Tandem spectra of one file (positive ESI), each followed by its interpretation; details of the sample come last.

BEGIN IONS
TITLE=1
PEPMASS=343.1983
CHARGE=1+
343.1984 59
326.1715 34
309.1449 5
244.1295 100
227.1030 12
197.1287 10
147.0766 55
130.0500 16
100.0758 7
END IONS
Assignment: [M+H]+ of C15H26N4O5; a weak lead is Val-Pro-Gln, CC(C)C(N)C(=O)N1CCCC1C(=O)NC(CCC(N)=O)C(=O)O or something close to it. It comes off at 36 s.
Candidates for C15H26N4O5 [M+H]+, with the chance of each: Val-Pro-Gln, CC(C)C(N)C(=O)N1CCCC1C(=O)NC(CCC(N)=O)C(=O)O 0.56 | none of these 0.44
Peak assignments: m/z 343.1984 C15H27N4O5+ precursor | m/z 326.1715 C15H24N3O5+ | m/z 244.1295 C10H18N3O4+ | m/z 227.1030 C10H15N2O4+ | m/z 197.1287 C10H17N2O2+ | m/z 147.0766 C5H11N2O3+ | m/z 130.0500 C5H8NO3+ | m/z 100.0758 C5H10NO+

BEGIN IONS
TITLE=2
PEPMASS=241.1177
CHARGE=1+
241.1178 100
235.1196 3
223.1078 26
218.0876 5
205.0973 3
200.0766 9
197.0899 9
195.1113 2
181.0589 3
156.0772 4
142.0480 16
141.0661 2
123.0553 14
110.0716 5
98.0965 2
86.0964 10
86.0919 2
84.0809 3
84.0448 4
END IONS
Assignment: Neutral losses: H2O to 223.1078. By mass alone: 141.0661 C6H9N2O2+, 123.0553 C6H7N2O+, 98.0965 C6H12N+, 86.0964 C5H12N+, 84.0809 C5H10N+, 84.0448 C4H6NO+. It comes off at 38 s.

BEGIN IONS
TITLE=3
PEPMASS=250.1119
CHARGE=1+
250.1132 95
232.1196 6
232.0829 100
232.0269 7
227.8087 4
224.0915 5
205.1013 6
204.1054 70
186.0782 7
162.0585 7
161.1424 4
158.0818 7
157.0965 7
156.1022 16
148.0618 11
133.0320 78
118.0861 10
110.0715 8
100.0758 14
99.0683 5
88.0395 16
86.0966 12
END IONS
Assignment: Neutral losses: CH2O2 to 204.1054. By mass alone: 158.0818 C7H12NO3+, 156.1022 C8H14NO2+, 118.0861 C5H12NO2+, 110.0715 C5H8N3+, 100.0758 C5H10NO+, 88.0395 C3H6NO2+, 86.0966 C5H12N+. It comes off at 41 s.

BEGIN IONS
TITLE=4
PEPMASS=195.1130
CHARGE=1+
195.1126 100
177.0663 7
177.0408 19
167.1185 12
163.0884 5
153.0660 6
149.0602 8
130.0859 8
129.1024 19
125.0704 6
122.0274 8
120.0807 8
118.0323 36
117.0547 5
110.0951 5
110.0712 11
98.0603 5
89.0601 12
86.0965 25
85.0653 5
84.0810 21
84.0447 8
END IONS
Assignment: C10H15N2O2+; most likely C10H14N2O2 as [M+H]+. No structure assigned. It comes off at 36 s.
Candidates for C10H14N2O2 [M+H]+, with the chance of each: Ercanetide, C=CCC12CCCN1C(=O)CNC2=O 0.32 | O=C1C2CCCN2C(=O)C2CCCN12 0.09 | none of these 0.59
Peak assignments: m/z 195.1126 C10H15N2O2+ precursor | m/z 167.1185 C9H15N2O+ | m/z 153.0660 C7H9N2O2+ | m/z 149.0602 C9H9O2+ | m/z 130.0859 C6H12NO2+ | m/z 129.1024 C6H13N2O+ | m/z 125.0704 C6H9N2O+ | m/z 120.0807 C8H10N+ | m/z 98.0603 C5H8NO+ | m/z 86.0965 C5H12N+ | m/z 85.0653 C5H9O+ | m/z 84.0810 C5H10N+ | m/z 84.0447 C4H6NO+

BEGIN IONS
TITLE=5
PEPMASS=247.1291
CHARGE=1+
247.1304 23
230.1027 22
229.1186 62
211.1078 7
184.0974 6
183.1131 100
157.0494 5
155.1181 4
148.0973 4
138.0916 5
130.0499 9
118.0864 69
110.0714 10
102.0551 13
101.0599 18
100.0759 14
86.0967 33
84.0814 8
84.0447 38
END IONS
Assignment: [M+H]+ of C10H18N2O5; a weak lead is H-glu-val-oh, CC(C)C(NC(=O)C(N)CCC(=O)O)C(=O)O or something close to it. Likely class: Carboxylic acids and derivatives. It comes off at 40 s.
Candidates for C10H18N2O5 [M+H]+, with the chance of each: H-glu-val-oh, CC(C)C(NC(=O)C(N)CCC(=O)O)C(=O)O 0.52 | none of these 0.48
Peak assignments: m/z 247.1304 C10H19N2O5+ precursor | m/z 230.1027 C10H16NO5+ | m/z 229.1186 C10H17N2O4+ | m/z 211.1078 C10H15N2O3+ | m/z 184.0974 C9H14NO3+ | m/z 183.1131 C9H15N2O2+ | m/z 157.0494 C7H9O4+ | m/z 155.1181 C8H15N2O+ | m/z 148.0973 C6H14NO3+ | m/z 138.0916 C8H12NO+ | m/z 130.0499 C5H8NO3+ | m/z 118.0864 C5H12NO2+ | m/z 102.0551 C4H8NO2+ | m/z 101.0599 C5H9O2+ | m/z 100.0759 C5H10NO+ | m/z 86.0967 C5H12N+ | m/z 84.0814 C5H10N+ | m/z 84.0447 C4H6NO+

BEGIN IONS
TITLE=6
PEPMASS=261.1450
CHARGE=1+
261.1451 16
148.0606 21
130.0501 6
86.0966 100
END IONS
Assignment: [M+H]+ of C11H20N2O5; probably Leu-Glu, CC(C)CC(N)C(=O)NC(CCC(=O)O)C(=O)O or a near isomer. Likely class: Carboxylic acids and derivatives. It comes off at 40 s.
Candidates for C11H20N2O5 [M+H]+, with the chance of each: Leu-Glu, CC(C)CC(N)C(=O)NC(CCC(=O)O)C(=O)O 0.88 | none of these 0.12
Peak assignments: m/z 261.1451 C11H21N2O5+ precursor | m/z 148.0606 C5H10NO4+ | m/z 130.0501 C5H8NO3+ | m/z 86.0966 C5H12N+

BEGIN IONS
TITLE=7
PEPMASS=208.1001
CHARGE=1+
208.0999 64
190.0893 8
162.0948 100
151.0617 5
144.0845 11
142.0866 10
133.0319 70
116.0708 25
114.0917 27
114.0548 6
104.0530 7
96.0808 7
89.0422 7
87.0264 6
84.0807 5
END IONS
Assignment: [M+H]+ of C8H17NO3S; best candidate, uncertain: 2-(3-hydroxypropylamino)-4-methylsulfanylbutanoic acid, CSCCC(NCCCO)C(=O)O. It comes off at 39 s.
Candidates for C8H17NO3S [M+H]+, with the chance of each: 2-(3-hydroxypropylamino)-4-methylsulfanylbutanoic acid, CSCCC(NCCCO)C(=O)O 0.59 | CSCCC(NC(C)CO)C(=O)O 0.20 | none of these 0.21
Peak assignments: m/z 208.0999 C8H18NO3S+ precursor | m/z 190.0893 C8H16NO2S+ | m/z 162.0948 C7H16NOS+ | m/z 144.0845 C7H14NS+ | m/z 142.0866 C7H12NO2+ | m/z 133.0319 C5H9O2S+ | m/z 116.0708 C5H10NO2+ | m/z 114.0917 C6H12NO+ | m/z 114.0548 C5H8NO2+ | m/z 104.0530 C4H10NS+ | m/z 96.0808 C6H10N+ | m/z 89.0422 C4H9S+ | m/z 87.0264 C4H7S+ | m/z 84.0807 C5H10N+

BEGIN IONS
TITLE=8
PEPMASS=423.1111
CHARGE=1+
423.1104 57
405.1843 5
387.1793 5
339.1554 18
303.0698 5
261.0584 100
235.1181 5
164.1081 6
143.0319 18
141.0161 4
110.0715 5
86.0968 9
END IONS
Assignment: Neutral losses: C6H10O5 to 261.0584. By mass alone: 86.0968 C5H12N+. It comes off at 41 s.

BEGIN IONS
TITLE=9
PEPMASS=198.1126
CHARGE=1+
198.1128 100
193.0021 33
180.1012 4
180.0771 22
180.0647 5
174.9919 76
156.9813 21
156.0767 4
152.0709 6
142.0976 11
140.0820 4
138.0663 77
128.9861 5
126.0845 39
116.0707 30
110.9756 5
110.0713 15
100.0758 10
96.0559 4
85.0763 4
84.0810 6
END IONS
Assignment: The ion is C10H16NO3+. This scan alone may not settle the call. It comes off at 39 s.

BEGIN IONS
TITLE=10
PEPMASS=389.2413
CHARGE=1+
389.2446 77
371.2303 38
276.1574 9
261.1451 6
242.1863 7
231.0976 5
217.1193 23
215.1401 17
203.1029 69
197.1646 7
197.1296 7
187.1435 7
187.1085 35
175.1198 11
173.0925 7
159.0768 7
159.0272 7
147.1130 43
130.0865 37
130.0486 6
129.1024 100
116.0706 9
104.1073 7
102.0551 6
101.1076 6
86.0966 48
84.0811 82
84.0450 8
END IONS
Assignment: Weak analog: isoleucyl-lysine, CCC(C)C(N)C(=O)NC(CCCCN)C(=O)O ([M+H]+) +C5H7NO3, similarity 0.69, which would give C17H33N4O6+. Tentative formulas, best first: C17H33N4O6+, score 0.36. Neutral losses: H2O to 371.2303. By mass alone: 173.0925 C7H13N2O3+, 159.0768 C6H11N2O3+, 147.1130 C6H15N2O2+, 130.0865 C6H12NO2+, 129.1024 C6H13N2O+, 116.0706 C5H10NO2+, 104.1073 C5H14NO+, 102.0551 C4H8NO2+, 101.1076 C5H13N2+, 86.0966 C5H12N+, 84.0811 C5H10N+, 84.0450 C4H6NO+. It comes off at 36 s.

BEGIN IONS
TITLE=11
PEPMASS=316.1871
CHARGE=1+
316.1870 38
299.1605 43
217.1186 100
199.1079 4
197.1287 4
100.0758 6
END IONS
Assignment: [M+H]+ of C14H25N3O5; a weak lead is Val-Pro-Thr, CC(C)C(N)C(=O)N1CCCC1C(=O)NC(C(=O)O)C(C)O or something close to it. Likely class: Carboxylic acids and derivatives. It comes off at 39 s.
Peak assignments: m/z 316.1870 C14H26N3O5+ precursor | m/z 299.1605 C14H23N2O5+ | m/z 217.1186 C9H17N2O4+ | m/z 199.1079 C9H15N2O3+ | m/z 197.1287 C10H17N2O2+ | m/z 100.0758 C5H10NO+

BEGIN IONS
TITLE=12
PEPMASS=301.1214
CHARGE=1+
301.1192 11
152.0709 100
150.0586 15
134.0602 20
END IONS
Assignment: [M+H]+ of C13H20N2O4S; best candidate, uncertain: CSCCC(NCc1c(CO)cnc(C)c1O)C(=O)O. It comes off at 41 s.
Candidates for C13H20N2O4S [M+H]+, with the chance of each: CSCCC(NCc1c(CO)cnc(C)c1O)C(=O)O 0.70 | none of these 0.30
Peak assignments: m/z 301.1192 C13H21N2O4S+ precursor | m/z 152.0709 C8H10NO2+ | m/z 150.0586 C5H12NO2S+ | m/z 134.0602 C8H8NO+

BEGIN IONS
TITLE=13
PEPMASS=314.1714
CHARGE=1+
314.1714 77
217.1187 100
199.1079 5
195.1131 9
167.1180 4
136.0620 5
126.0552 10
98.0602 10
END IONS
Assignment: [M+H]+ of C14H23N3O5; a weak lead is Pro-Pro-Thr, CC(O)C(NC(=O)C1CCCN1C(=O)C1CCCN1)C(=O)O or something close to it. Likely class: Polypeptides. It comes off at 37 s.
Candidates for C14H23N3O5 [M+H]+, with the chance of each: Pro-Pro-Thr, CC(O)C(NC(=O)C1CCCN1C(=O)C1CCCN1)C(=O)O 0.57 | none of these 0.43
Peak assignments: m/z 314.1714 C14H24N3O5+ precursor | m/z 217.1187 C9H17N2O4+ | m/z 199.1079 C9H15N2O3+ | m/z 195.1131 C10H15N2O2+ | m/z 167.1180 C9H15N2O+ | m/z 126.0552 C6H8NO2+ | m/z 98.0602 C5H8NO+

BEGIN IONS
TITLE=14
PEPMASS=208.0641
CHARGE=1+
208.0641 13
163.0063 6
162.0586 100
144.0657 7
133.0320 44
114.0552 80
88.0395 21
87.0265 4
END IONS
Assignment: [M+H]+ of C7H13NO4S, probably 2-(carboxymethylamino)-4-methylsulfanylbutanoic acid, CSCCC(NCC(=O)O)C(=O)O. Likely class: Carboxylic acids and derivatives. It comes off at 35 s.
Candidates for C7H13NO4S [M+H]+, with the chance of each: 2-(carboxymethylamino)-4-methylsulfanylbutanoic acid, CSCCC(NCC(=O)O)C(=O)O 0.74 | none of these 0.26
Peak assignments: m/z 208.0641 C7H14NO4S+ precursor | m/z 163.0063 C5H7O4S+ | m/z 162.0586 C6H12NO2S+ | m/z 144.0657 C6H10NO3+ | m/z 133.0320 C5H9O2S+ | m/z 114.0552 C5H8NO2+ | m/z 88.0395 C3H6NO2+ | m/z 87.0265 C4H7S+

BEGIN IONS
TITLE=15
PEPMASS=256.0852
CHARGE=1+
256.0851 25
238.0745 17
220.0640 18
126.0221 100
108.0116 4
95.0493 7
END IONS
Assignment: [M+H]+ of C8H17NO6S, probably CC(C)(CO)C(O)C(=O)NCCS(=O)(=O)O. Likely class: Fatty Acyls. It comes off at 38 s.
Candidates for C8H17NO6S [M+H]+, with the chance of each: CC(C)(CO)C(O)C(=O)NCCS(=O)(=O)O 0.74 | none of these 0.26
Peak assignments: m/z 256.0851 C8H18NO6S+ precursor | m/z 238.0745 C8H16NO5S+ | m/z 220.0640 C8H14NO4S+ | m/z 126.0221 C2H8NO3S+ | m/z 108.0116 C2H6NO2S+ | m/z 95.0493 C6H7O+

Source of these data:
Sample origin: Mus musculus
Mass spectrometer: Q Exactive
Material: feces
Dataset: IHCair BSH mouse fecal QE
Repository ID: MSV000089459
